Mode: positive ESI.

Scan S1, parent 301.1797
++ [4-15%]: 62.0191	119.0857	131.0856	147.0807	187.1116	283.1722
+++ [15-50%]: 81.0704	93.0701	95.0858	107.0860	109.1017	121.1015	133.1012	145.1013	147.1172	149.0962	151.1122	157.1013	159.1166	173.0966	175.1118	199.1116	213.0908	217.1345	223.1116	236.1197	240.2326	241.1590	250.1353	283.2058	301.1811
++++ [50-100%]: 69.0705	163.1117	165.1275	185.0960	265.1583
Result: Small ions: 165.1275 C11H17O+, 163.1117 C11H15O+, 157.1013 C12H13+, 151.1122 C10H15O+, 149.0962 C10H13O+, 147.1172 C11H15+, 145.1013 C11H13+, 133.1012 C10H13+, 131.0856 C10H11+, 121.1015 C9H13+, 119.0857 C9H11+, 109.1017 C8H13+, 107.0860 C8H11+, 95.0858 C7H11+, 93.0701 C7H9+, 81.0704 C6H9+, 69.0705 C5H9+. It comes off at 270 s.

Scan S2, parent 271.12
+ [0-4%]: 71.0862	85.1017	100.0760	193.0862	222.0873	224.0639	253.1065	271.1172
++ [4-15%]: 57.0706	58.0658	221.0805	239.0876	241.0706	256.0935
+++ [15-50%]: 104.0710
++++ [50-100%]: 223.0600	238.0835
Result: Small ions: 104.0710 C4H10NO2+, 57.0706 C4H9+. It comes off at 272 s.

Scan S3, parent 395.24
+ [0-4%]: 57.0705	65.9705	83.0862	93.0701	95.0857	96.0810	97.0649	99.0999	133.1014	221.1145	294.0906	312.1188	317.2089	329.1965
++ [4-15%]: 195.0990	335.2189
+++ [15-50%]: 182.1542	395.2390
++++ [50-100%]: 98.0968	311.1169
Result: Small ions: 98.0968 C6H12N+. It comes off at 272 s.

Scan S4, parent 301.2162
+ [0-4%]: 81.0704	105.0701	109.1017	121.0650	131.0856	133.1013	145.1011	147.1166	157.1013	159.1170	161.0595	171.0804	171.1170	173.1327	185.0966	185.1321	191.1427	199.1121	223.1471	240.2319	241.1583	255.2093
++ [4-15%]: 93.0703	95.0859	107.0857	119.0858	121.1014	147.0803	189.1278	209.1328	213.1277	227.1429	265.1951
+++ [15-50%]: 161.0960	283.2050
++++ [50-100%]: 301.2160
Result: Small ions: 173.1327 C13H17+, 171.1170 C13H15+, 159.1170 C12H15+, 157.1013 C12H13+, 145.1011 C11H13+, 133.1013 C10H13+, 131.0856 C10H11+, 121.1014 C9H13+, 121.0650 C8H9O+, 119.0858 C9H11+, 109.1017 C8H13+, 107.0857 C8H11+, 105.0701 C8H9+, 95.0859 C7H11+, 93.0703 C7H9+, 81.0704 C6H9+. It comes off at 274 s.

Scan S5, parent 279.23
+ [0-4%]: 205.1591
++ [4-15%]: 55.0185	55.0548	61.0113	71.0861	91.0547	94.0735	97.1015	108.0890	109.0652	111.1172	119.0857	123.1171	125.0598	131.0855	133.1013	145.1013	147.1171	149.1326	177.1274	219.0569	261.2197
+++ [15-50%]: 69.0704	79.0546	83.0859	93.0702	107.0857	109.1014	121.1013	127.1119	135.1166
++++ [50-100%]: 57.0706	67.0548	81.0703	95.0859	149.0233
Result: Small ions: 149.1326 C11H17+, 133.1013 C10H13+, 127.1119 C8H15O+, 125.0598 C7H9O2+, 121.1013 C9H13+, 111.1172 C8H15+, 83.0859 C6H11+, 79.0546 C6H7+, 71.0861 C5H11+, 69.0704 C5H9+, 67.0548 C5H7+, 57.0706 C4H9+, 55.0548 C4H7+. It comes off at 270 s.

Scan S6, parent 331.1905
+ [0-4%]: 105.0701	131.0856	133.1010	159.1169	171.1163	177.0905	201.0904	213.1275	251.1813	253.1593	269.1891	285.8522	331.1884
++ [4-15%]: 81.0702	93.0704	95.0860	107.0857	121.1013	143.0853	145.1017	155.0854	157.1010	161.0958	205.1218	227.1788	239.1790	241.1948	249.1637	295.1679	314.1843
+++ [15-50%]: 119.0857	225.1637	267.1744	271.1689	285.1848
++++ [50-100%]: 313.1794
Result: Small ions: 157.1010 C12H13+, 155.0854 C12H11+, 145.1017 C11H13+, 121.1013 C9H13+, 119.0857 C9H11+, 107.0857 C8H11+, 95.0860 C7H11+, 93.0704 C7H9+, 81.0702 C6H9+. It comes off at 272 s.

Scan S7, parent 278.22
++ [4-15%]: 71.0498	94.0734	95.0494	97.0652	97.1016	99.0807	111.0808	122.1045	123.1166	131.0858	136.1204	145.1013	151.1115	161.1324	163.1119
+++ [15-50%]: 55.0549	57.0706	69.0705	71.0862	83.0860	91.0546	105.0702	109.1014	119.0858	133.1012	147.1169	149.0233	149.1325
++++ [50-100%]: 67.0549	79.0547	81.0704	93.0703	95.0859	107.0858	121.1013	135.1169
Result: Small ions: 123.1166 C9H15+, 111.0808 C7H11O+, 109.1014 C8H13+, 99.0807 C6H11O+, 97.1016 C7H13+, 97.0652 C6H9O+, 95.0859 C7H11+, 83.0860 C6H11+, 81.0704 C6H9+, 71.0862 C5H11+, 71.0498 C4H7O+, 69.0705 C5H9+, 67.0549 C5H7+, 55.0549 C4H7+. It comes off at 275 s.

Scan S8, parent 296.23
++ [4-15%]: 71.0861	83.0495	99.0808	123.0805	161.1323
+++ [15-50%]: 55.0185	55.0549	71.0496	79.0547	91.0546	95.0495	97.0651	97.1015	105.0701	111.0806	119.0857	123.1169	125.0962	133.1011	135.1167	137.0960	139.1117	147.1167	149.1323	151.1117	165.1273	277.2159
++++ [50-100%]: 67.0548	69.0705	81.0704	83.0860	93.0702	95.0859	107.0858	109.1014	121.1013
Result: Composition C18H31O3+; not identified further. What was isolated is the M+1 isotope of that ion. (p = 0.98). It comes off at 273 s.

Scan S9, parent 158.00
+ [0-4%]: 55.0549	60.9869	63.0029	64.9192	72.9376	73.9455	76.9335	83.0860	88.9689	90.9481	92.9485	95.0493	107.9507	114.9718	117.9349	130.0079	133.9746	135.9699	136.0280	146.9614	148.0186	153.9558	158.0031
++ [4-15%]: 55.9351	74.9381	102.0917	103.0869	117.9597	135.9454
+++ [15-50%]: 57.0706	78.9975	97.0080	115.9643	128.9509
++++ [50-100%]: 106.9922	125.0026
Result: Reads as inorganic or metal-containing ion. A better scan would help confirm this. (p = 0.78). It comes off at 271 s.

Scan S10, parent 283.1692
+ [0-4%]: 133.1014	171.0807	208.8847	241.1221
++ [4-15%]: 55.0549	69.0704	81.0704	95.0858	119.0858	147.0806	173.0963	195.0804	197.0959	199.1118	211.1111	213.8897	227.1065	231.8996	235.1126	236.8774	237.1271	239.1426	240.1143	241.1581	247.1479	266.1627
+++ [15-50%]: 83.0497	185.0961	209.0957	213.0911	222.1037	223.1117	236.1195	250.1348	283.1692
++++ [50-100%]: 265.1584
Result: Small ions: 95.0858 C7H11+, 83.0497 C5H7O+, 81.0704 C6H9+, 69.0704 C5H9+, 55.0549 C4H7+. It comes off at 270 s.

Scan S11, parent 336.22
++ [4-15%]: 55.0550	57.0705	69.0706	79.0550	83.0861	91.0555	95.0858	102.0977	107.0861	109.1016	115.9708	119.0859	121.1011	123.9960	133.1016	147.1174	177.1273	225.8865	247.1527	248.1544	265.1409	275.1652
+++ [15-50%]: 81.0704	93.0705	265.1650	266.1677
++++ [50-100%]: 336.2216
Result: Small ions: 147.1174 C11H15+, 133.1016 C10H13+, 121.1011 C9H13+, 119.0859 C9H11+, 109.1016 C8H13+, 107.0861 C8H11+, 95.0858 C7H11+, 93.0705 C7H9+, 83.0861 C6H11+, 81.0704 C6H9+, 69.0706 C5H9+, 57.0705 C4H9+. It comes off at 272 s.

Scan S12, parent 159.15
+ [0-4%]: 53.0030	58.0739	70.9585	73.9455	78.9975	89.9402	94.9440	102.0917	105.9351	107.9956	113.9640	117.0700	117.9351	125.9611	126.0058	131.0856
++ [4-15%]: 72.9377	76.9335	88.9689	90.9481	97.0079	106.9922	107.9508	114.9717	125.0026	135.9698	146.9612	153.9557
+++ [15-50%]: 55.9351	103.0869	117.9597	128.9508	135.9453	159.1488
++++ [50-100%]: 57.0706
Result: Small ions: 103.0869 C4H11N2O+, 57.0706 C4H9+. It comes off at 271 s.

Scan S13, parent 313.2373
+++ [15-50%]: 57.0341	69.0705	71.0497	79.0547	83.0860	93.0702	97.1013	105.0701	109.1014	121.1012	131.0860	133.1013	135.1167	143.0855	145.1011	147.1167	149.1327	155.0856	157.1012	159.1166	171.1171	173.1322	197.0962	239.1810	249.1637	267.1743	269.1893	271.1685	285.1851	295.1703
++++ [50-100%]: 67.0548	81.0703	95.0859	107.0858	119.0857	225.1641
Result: Small ions: 149.1327 C11H17+, 135.1167 C10H15+, 121.1012 C9H13+, 109.1014 C8H13+, 107.0858 C8H11+, 105.0701 C8H9+, 97.1013 C7H13+, 95.0859 C7H11+, 93.0702 C7H9+, 83.0860 C6H11+, 81.0703 C6H9+, 79.0547 C6H7+, 71.0497 C4H7O+, 69.0705 C5H9+, 67.0548 C5H7+, 57.0341 C3H5O+. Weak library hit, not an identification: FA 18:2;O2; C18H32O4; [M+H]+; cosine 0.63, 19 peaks. It comes off at 271 s.

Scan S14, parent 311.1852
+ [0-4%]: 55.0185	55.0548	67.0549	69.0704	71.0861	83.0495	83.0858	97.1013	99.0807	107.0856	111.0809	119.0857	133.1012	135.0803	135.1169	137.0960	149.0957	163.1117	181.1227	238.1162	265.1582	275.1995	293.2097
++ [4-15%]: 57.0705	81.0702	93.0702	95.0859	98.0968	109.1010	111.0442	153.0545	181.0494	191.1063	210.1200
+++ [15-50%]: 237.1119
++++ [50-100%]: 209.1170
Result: Small ions: 153.0545 C8H9O3+, 98.0968 C6H12N+, 93.0702 C7H9+, 81.0702 C6H9+, 57.0705 C4H9+. It comes off at 269 s.

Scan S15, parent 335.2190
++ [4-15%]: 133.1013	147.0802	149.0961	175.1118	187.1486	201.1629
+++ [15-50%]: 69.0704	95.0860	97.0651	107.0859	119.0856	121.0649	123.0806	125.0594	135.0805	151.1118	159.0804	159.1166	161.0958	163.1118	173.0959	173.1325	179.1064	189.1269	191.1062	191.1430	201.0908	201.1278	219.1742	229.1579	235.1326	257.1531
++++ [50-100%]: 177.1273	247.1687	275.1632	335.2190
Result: Small ions: 151.1118 C10H15O+, 135.0805 C9H11O+, 133.1013 C10H13+, 123.0806 C8H11O+, 121.0649 C8H9O+, 119.0856 C9H11+, 107.0859 C8H11+, 97.0651 C6H9O+, 95.0860 C7H11+, 69.0704 C5H9+. It comes off at 274 s.

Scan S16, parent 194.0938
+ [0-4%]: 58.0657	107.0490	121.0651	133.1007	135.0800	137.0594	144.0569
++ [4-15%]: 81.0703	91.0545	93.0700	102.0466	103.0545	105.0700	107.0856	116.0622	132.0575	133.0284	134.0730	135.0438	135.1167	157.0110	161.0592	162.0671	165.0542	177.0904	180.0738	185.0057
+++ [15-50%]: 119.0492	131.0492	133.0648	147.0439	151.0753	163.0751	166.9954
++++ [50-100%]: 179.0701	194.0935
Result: Reads as calcium adduct ion (CaC5H18N2O3+). (p = 0.54). It comes off at 269 s.

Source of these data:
Species: Euphorbiaceae
Instrument: Q-Exactive Plus
Preparation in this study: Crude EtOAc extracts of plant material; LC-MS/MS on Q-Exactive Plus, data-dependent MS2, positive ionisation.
Setting: New Caledonia
Material: plant crude extract
Extract: ethyl acetate
Method: Q-Exactive Plus, ddMS2, positive mode
Study: New Caledonian Euphorbiaceae part2
